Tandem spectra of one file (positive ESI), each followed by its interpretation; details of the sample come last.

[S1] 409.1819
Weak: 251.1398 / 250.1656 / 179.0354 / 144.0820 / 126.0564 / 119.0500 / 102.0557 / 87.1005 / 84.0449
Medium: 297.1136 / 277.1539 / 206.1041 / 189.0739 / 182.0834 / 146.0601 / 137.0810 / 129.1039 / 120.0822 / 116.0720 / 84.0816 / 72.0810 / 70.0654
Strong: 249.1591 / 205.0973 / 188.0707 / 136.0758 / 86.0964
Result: Fragments with one fitting formula: 86.0964 C5H12N+, 84.0816 C5H10N+, 72.0810 C4H10N+, 70.0654 C4H8N+. Eluted at 1.1 min.

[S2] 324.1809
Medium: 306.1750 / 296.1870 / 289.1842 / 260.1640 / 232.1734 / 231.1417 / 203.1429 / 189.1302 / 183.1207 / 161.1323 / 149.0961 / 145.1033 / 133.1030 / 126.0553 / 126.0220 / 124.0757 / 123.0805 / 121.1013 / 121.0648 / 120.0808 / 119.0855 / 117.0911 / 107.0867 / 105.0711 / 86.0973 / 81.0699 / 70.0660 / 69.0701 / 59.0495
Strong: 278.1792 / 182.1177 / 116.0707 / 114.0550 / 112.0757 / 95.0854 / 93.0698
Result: Ion C17H26NO5+, likely [M+H]+ of C17H25NO5; structure open. Estimated probability 0.82. Eluted at 2.9 min.

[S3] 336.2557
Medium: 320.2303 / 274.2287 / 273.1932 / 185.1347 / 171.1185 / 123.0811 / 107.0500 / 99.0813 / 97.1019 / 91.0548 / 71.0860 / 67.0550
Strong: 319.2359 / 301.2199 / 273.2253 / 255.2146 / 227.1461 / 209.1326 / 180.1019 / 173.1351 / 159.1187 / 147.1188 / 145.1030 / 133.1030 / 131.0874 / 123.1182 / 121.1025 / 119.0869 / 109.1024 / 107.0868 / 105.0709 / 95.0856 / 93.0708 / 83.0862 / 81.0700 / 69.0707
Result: Composition C20H34NO3+; not identified further. This scan alone may not settle the call. Eluted at 4.5 min.

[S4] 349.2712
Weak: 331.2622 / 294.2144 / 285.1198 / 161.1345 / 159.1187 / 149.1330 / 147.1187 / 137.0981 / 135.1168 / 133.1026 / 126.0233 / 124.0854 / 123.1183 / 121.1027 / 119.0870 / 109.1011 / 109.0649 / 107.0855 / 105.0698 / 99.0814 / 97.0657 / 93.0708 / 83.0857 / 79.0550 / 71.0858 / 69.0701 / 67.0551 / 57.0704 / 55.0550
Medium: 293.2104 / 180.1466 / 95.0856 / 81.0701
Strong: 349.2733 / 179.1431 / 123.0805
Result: Ion formula probably C22H37O3+. Estimated probability 0.77. Eluted at 5.5 min.
Ranked candidates for C22H36O3 [M+H]+: 0.09 CCCC=Cc1oc(CCCCCCCCCCC(=O)O)c(C)c1C; 0.07 12,15-Epoxy-13,14-dimethyleicosa-10,12,14-trienoic acid, CCCCCc1oc(C=CCCCCCCCCC(=O)O)c(C)c1C; 0.84 none of these

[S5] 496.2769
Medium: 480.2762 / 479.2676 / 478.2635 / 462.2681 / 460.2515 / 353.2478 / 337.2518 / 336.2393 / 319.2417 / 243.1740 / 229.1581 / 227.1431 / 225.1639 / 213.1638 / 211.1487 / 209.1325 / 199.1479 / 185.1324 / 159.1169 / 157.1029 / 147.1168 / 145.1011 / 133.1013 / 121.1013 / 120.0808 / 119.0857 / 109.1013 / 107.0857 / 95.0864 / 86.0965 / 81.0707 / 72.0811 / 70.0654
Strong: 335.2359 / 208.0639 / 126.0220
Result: Ion C26H42NO6S+, likely [M+H]+ of C26H41NO6S; structure open. Class: Steroids and steroid derivatives. Estimated probability 0.78. Eluted at 3.0 min.
Ranked candidates for C26H41NO6S [M+H]+: 0.12 CC(CCC(=O)NCCS(=O)(=O)O)C1CCC2C3CCC4CC(=O)CCC4(C)C3=CC(O)C12C (in silico); 0.04 CC(CCC(=O)NCCS(=O)(=O)O)C1CCC2C3CC(O)C4=CC(=O)CCC4(C)C3CCC12C (in silico); 0.84 none of these

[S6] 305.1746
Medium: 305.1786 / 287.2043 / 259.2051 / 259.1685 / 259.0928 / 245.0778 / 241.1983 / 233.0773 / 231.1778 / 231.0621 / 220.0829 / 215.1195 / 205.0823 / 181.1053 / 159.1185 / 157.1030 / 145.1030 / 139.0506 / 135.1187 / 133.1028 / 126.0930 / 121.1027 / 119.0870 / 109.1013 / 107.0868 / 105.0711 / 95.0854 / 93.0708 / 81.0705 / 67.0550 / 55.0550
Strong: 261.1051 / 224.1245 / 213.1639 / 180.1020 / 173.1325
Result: Neutral losses: CH2O2 to 259.1685, C5H8O4 to 173.1325. Fragments with one fitting formula: 173.1325 C13H17+, 109.1013 C8H13+, 107.0868 C8H11+, 105.0711 C8H9+, 95.0854 C7H11+, 93.0708 C7H9+, 81.0705 C6H9+, 55.0550 C4H7+. Eluted at 3.8 min.

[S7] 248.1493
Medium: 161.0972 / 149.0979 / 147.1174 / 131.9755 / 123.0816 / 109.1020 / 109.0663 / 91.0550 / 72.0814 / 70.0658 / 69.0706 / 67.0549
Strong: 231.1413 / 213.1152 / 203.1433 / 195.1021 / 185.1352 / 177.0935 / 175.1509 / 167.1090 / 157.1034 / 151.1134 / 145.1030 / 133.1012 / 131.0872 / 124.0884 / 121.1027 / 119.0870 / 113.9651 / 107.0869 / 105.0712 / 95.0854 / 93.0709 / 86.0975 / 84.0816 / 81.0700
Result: Neutral losses: C6H10O5 to 86.0975. Fragments with one fitting formula: 109.1020 C8H13+, 95.0854 C7H11+, 93.0709 C7H9+, 91.0550 C7H7+, 86.0975 C5H12N+, 84.0816 C5H10N+, 81.0700 C6H9+, 69.0706 C5H9+. Eluted at 2.7 min.

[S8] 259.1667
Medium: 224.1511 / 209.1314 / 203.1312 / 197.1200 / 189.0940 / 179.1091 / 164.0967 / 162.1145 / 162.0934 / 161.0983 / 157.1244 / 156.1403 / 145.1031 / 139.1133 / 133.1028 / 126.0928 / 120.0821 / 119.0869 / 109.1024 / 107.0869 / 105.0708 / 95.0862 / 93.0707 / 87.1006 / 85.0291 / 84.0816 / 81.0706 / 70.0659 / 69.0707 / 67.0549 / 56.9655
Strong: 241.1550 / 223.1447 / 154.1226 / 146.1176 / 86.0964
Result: Ion formula probably C12H23N2O4+. Estimated probability 0.69. Eluted at 2.7 min.

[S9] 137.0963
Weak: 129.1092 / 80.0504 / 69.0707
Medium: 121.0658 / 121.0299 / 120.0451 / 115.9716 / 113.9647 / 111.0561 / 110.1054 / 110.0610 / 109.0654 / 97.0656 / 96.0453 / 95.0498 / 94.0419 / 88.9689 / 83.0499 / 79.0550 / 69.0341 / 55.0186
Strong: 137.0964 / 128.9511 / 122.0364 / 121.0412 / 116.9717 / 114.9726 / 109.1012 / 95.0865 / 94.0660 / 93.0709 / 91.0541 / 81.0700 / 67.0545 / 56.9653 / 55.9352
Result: Composition C9H13O+; not identified further. Eluted at 2.8 min.

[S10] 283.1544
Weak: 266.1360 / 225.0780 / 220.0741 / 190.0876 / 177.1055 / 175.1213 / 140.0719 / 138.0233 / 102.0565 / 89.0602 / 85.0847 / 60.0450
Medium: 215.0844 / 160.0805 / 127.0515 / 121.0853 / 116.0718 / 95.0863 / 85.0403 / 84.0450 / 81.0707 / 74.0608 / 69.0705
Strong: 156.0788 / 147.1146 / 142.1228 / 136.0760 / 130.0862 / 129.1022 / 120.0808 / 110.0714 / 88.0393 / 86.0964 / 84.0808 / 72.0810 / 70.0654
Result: Fragments with one fitting formula: 120.0808 C8H10N+, 116.0718 C5H10NO2+, 88.0393 C3H6NO2+, 86.0964 C5H12N+, 84.0808 C5H10N+, 74.0608 C3H8NO+, 72.0810 C4H10N+, 70.0654 C4H8N+. Eluted at 1.5 min.

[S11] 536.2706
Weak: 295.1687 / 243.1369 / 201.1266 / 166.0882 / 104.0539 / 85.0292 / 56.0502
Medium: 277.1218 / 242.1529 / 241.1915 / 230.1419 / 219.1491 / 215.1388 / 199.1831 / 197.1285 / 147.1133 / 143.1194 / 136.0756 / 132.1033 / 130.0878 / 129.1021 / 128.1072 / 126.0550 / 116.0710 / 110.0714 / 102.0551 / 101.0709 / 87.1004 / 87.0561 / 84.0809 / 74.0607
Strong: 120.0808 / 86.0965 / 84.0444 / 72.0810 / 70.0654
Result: Ion formula probably C25H38N5O8+. Another ion of the same compound would help confirm this. Estimated probability 0.62. Eluted at 2.6 min.

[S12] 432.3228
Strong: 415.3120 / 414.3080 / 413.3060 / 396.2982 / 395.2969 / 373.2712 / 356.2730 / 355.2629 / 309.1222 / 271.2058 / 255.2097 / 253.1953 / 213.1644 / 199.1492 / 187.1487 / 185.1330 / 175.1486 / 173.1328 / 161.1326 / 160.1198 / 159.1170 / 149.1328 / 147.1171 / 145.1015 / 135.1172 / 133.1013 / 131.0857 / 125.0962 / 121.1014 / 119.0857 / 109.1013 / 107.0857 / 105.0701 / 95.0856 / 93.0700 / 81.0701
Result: Fragments with one fitting formula: 161.1326 C12H17+, 159.1170 C12H15+, 147.1171 C11H15+, 145.1015 C11H13+, 109.1013 C8H13+, 107.0857 C8H11+, 95.0856 C7H11+, 81.0701 C6H9+. Eluted at 4.1 min.

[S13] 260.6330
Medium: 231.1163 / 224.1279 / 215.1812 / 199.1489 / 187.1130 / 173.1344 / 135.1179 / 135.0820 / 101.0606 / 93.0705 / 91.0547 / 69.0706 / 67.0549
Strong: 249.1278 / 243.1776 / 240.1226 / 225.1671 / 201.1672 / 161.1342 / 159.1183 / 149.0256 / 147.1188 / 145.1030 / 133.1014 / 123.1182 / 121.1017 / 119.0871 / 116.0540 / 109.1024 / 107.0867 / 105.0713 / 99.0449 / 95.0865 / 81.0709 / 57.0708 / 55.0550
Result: Fragments with one fitting formula: 57.0708 C4H9+, 55.0550 C4H7+. Eluted at 4.3 min.

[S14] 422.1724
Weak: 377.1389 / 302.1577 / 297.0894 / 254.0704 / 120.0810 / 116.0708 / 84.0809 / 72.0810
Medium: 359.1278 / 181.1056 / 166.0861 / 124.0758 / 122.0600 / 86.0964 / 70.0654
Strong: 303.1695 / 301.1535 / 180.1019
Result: Candidate ion formulas, none certain: C21H29NO6P+ (score 0.49, explains 93%). Fragments with one fitting formula: 86.0964 C5H12N+, 70.0654 C4H8N+. Eluted at 2.7 min.

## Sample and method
Species: Mus musculus
Acquired on: Q-Exactive
Preparation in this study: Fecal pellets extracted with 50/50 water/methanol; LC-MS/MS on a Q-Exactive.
Genotype: LDLR knockout
Latitude and longitude as deposited: 32.84 N, 117.26 W
Medium: high-fat diet
Treatment: room air control
Material: feces
Time: collection 5
Dose: 4 weeks
Cage: 12
Extract: 50/50 water/methanol
Setting: On counter
Project: Mouse Fecal Metabolites
